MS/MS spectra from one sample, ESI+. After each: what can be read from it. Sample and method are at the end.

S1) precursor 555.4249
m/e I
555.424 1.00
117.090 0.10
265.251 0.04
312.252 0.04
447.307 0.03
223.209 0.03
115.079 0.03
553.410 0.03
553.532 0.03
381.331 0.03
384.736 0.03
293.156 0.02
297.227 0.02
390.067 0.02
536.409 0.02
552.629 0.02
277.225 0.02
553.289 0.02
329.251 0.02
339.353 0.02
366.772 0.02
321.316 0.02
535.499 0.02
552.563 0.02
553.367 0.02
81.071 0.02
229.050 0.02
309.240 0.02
Ion formula C30H60NaO7+; adduct and structure open. This scan alone may not settle the call. Elutes at 519 s.

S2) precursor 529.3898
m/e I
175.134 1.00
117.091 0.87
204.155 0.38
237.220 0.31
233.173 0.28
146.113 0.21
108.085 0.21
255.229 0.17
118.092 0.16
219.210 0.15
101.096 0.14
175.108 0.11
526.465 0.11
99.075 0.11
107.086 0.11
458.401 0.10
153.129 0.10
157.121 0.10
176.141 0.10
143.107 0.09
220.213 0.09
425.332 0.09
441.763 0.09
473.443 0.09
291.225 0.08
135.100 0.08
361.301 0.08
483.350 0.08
Ion formula probably C33H53O5+. This scan alone may not settle the call. Elutes at 514 s.

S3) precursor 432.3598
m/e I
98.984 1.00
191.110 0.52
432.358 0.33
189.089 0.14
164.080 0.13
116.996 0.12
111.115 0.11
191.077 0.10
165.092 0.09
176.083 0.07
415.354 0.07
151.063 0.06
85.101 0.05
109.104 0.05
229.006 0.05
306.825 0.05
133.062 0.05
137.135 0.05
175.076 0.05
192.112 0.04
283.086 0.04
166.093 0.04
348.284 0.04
Low-mass fragments fit 165.092 C10H13O2+, 85.101 C6H13+. Elutes at 504 s.

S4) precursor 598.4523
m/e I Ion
115.111 1.00 C7H15O+
173.154 0.69 C10H21O2+
81.031 0.63
87.045 0.44
175.133 0.43 C9H19O3+
233.176 0.36 C15H23NO+•
214.160 0.35 C15H20N+
117.091 0.31 C6H13O2+
101.096 0.28 C6H13O+
598.445 0.26 precursor
291.219 0.20 C18H29NO2+•
185.132 0.20 C14H17+
115.073 0.18
123.117 0.17 C9H15+
272.699 0.17
243.176 0.15
95.086 0.15 C7H11+
595.084 0.14
347.290 0.13
231.195 0.13 C13H27O3+
213.147 0.12 C12H21O3+
595.598 0.12
176.138 0.11
203.140 0.11
302.226 0.11
329.211 0.10
543.387 0.10
563.358 0.10
Ion formula probably C30H64NO10+. This scan alone may not settle the call. Confidence 0.75. Elutes at 515 s.

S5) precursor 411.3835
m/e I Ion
109.101 1.00 C8H13+
110.105 0.15
128.114 0.11
393.372 0.11 C26H49O2+ loss of H2O
127.107 0.08
107.086 0.07 C8H11+
213.163 0.06
83.084 0.06 C6H11+
137.131 0.06 C10H17+
267.262 0.06
143.087 0.05
87.040 0.05
351.226 0.05
81.072 0.04
347.338 0.04
393.216 0.04
123.113 0.04
374.345 0.04
Ion formula C26H51O3+; adduct and structure open. This scan alone may not settle the call. Confidence 0.96. Elutes at 501 s.
Structure candidates for C26H50O3 [M+H]+, most likely first: 4-(oxolan-2-yl)butan-2-yl octadecanoate, CCCCCCCCCCCCCCCCCC(=O)OC(C)CCC1CCCO1, p=0.13; 6-(oxiran-2-yl)hexyl octadecanoate, CCCCCCCCCCCCCCCCCC(=O)OCCCCCCC1CO1, p=0.04; something else, p=0.83

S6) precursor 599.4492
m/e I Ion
599.449 1.00 precursor
115.112 0.30 C7H15O+
117.091 0.22 C6H13O2+
185.134 0.21
173.155 0.19
233.174 0.12 C12H25O4+
231.195 0.12 C13H27O3+
81.031 0.12 C3H6NaO+
175.133 0.11 C9H19O3+
214.156 0.09
243.178 0.07
101.098 0.07
87.044 0.07 C4H7O2+
272.202 0.05
487.329 0.04
174.160 0.04
131.074 0.03
291.218 0.03
157.124 0.03
159.136 0.03
429.282 0.03 C21H42NaO7+ loss of C11H22O
359.259 0.03
597.434 0.03
134.092 0.03
116.114 0.02
289.236 0.02 C16H33O4+
93.072 0.02
214.131 0.02
Ion formula probably C32H64NaO8+. This scan alone may not settle the call. Confidence 0.74. Elutes at 517 s.

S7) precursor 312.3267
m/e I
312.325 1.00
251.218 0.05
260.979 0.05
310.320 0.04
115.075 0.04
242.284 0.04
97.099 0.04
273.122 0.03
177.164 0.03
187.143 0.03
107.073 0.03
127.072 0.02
Ion formula probably C20H42NO+. This scan alone may not settle the call. Elutes at 494 s.

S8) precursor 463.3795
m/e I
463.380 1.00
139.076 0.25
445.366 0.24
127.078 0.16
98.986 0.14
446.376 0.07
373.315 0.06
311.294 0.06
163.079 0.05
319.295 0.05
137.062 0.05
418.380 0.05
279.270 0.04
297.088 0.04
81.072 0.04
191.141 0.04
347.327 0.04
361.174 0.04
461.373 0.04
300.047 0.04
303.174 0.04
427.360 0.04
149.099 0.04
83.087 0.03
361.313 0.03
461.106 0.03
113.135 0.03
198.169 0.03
Ion formula C29H51O4+; adduct and structure open. This scan alone may not settle the call. Elutes at 509 s.

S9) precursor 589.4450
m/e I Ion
117.091 1.00 C6H13O2+
115.112 0.56 C7H15O+
175.132 0.52 C9H19O3+
173.156 0.33
233.173 0.23 C12H25O4+
291.216 0.21 C15H31O5+
87.047 0.16
586.048 0.15
99.080 0.14 C6H11O+
115.074 0.14
349.258 0.12 C18H37O6+
558.019 0.10
587.432 0.10
407.295 0.09
587.518 0.08
118.093 0.08
116.114 0.07
234.176 0.07
175.156 0.07
245.942 0.07
204.157 0.06
559.016 0.06
231.155 0.06
169.126 0.06
173.119 0.06
310.307 0.06
81.071 0.06
138.115 0.06
Ion formula probably C36H61O6+. This scan alone may not settle the call. Confidence 0.70. Elutes at 515 s.

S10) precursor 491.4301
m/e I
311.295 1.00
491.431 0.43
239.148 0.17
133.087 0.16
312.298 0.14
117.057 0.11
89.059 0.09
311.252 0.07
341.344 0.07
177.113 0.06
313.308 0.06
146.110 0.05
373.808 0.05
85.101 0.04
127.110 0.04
Ion formula C28H59O6+; adduct and structure open. This scan alone may not settle the call. Much of the strong signal is not assigned to this ion. Elutes at 509 s.

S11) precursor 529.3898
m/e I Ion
117.091 1.00 C6H13O2+
175.134 0.90 C9H19O3+
233.174 0.58 C12H25O4+
146.112 0.24
291.222 0.18
204.156 0.14
108.088 0.13
137.105 0.11
101.098 0.10
118.092 0.10
176.140 0.10
87.044 0.10 C4H7O2+
527.431 0.10
99.080 0.09 C6H11O+
349.262 0.09
407.295 0.09
234.180 0.08
147.118 0.07
509.311 0.07
232.201 0.06
309.226 0.06
171.086 0.06
98.097 0.06
177.037 0.06
116.981 0.06 C3HO5+
512.390 0.06
85.100 0.05
97.063 0.05
Ion formula probably C33H53O5+. This scan alone may not settle the call. Confidence 0.81. Elutes at 516 s.

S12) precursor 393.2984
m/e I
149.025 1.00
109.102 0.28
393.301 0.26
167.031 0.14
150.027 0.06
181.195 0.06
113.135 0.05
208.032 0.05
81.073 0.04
Ion formula probably C24H41O4+. This scan alone may not settle the call. Much of the strong signal is not assigned to this ion. Elutes at 500 s.

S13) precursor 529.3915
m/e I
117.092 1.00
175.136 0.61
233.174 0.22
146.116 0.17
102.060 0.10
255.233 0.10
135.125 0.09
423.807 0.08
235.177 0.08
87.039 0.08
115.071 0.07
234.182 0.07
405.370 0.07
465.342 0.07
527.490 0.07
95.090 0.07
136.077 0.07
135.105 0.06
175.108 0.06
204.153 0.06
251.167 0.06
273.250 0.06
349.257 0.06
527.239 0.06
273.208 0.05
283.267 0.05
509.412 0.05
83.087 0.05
Ion formula probably C33H53O5+. This scan alone may not settle the call. Elutes at 513 s.

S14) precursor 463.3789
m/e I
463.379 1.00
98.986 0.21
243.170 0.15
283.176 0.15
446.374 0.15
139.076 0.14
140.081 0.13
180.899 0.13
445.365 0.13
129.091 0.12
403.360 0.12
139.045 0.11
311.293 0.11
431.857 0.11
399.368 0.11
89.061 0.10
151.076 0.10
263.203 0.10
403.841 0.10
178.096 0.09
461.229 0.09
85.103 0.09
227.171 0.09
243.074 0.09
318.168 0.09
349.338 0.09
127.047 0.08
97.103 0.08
Ion formula C29H51O4+; adduct and structure open. This scan alone may not settle the call. Elutes at 507 s.

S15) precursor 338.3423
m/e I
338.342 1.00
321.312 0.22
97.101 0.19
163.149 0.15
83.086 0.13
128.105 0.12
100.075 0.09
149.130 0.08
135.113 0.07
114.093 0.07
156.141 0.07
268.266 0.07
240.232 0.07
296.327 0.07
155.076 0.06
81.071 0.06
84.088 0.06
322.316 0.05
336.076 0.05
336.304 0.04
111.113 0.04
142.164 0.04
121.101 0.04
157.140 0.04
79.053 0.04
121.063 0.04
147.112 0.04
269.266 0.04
Ion formula C22H44NO+; adduct and structure open. Elutes at 499 s.

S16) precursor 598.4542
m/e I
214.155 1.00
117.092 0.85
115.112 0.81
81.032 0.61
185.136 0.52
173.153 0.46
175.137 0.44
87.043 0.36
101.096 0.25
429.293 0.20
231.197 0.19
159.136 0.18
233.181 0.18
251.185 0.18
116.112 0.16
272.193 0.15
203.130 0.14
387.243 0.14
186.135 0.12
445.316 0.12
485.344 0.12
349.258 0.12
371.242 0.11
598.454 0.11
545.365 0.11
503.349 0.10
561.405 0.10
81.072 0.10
Ion formula probably C30H64NO10+. This scan alone may not settle the call. Elutes at 516 s.

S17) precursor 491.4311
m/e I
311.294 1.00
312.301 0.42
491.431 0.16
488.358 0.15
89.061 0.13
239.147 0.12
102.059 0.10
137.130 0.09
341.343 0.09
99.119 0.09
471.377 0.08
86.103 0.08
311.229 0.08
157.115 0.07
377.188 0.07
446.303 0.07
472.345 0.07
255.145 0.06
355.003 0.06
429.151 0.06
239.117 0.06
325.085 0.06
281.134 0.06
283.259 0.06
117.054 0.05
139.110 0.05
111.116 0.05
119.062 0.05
Ion formula C28H59O6+; adduct and structure open. This scan alone may not settle the call. Much of the strong signal is not assigned to this ion. Elutes at 508 s.

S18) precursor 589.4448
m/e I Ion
117.091 1.00 C6H13O2+
175.133 0.64 C9H19O3+
115.112 0.44 C7H15O+
233.172 0.30
115.076 0.28 C6H11O2+
586.046 0.26
173.156 0.23
174.155 0.19
87.044 0.17 C4H7O2+
310.313 0.16
118.096 0.13
99.081 0.12 C6H11O+
587.501 0.12
346.359 0.11
292.221 0.10
587.056 0.10
137.108 0.09
157.125 0.08
231.195 0.08 C13H27O3+
558.016 0.08
154.111 0.08
325.170 0.08
177.148 0.07 C9H21O3+
97.101 0.07 C7H13+
108.085 0.07
255.152 0.07
274.934 0.07
313.706 0.07
Ion formula probably C36H61O6+. This scan alone may not settle the call. Confidence 0.64. Elutes at 513 s.

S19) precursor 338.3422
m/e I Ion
338.342 1.00 precursor
321.315 0.17 C22H41O+ loss of NH3
83.086 0.07 C6H11+
303.304 0.06 C22H39+ loss of H2O + NH3
97.101 0.05 C7H13+
322.319 0.05
114.091 0.03 C6H12NO+
149.133 0.03 C11H17+ loss of C11H27NO
142.121 0.03
100.076 0.03 C5H10NO+
95.085 0.03 C7H11+
109.101 0.03 C8H13+
81.071 0.02 C6H9+
125.132 0.02 C9H17+
212.202 0.02
128.106 0.02 C7H14NO+
86.060 0.02 C4H8NO+
135.117 0.02 C10H15+
304.306 0.02
139.113 0.02
111.117 0.02 C8H15+
163.146 0.02
121.102 0.02 C9H13+
85.102 0.02
156.139 0.02 C9H18NO+ loss of C13H26
97.064 0.02 C6H9O+
111.081 0.02 C7H11O+
170.153 0.02 C10H20NO+ loss of C12H24
Tentatively the lipid FA 22:1 amide (C22H43NO, [M+H]+). Confidence 0.50. Elutes at 501 s.

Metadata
Source: Homo sapiens
MS platform: maXis
Study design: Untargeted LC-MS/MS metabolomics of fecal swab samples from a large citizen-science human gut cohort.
Material: feces
Extract: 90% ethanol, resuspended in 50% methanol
Clinical group: healthy
Project: AmericanGut3K dataset
Tags: Fecal
